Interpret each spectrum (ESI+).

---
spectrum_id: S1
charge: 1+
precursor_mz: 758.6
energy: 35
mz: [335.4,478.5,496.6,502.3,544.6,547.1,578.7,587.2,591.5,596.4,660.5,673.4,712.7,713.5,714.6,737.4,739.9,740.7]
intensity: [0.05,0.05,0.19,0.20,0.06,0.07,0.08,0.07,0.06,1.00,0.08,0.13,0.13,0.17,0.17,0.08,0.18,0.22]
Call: Ion formula probably C42H81NO8P+. This spectrum alone may not be enough to confirm it. Confidence 0.76. Retention 34.1 min.

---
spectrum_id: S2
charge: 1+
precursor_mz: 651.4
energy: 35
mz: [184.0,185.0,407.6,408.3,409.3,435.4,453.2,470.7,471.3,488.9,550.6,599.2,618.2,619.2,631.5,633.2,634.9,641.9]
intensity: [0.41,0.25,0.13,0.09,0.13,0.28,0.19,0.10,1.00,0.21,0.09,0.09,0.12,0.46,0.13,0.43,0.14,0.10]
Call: Ion formula probably C36H59O10+. This spectrum alone may not be enough to confirm it. Retention 34.1 min.

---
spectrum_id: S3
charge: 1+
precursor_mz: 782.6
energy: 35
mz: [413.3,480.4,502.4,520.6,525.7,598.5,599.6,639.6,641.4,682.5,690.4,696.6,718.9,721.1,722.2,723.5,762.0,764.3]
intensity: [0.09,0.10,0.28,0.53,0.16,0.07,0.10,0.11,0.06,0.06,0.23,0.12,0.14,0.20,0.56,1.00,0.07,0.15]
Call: Ion formula probably C44H81NO8P+. This spectrum alone may not be enough to confirm it. Retention 34.1 min.

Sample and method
Listed for the study as a whole: Medicago truncatula, blank sample
Acquired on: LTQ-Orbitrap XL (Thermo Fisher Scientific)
Sample metadata: treatment: 18O-labeled; tissue: shoot; cultivar: Jemalong A17; organism: Medicago truncatula
Project: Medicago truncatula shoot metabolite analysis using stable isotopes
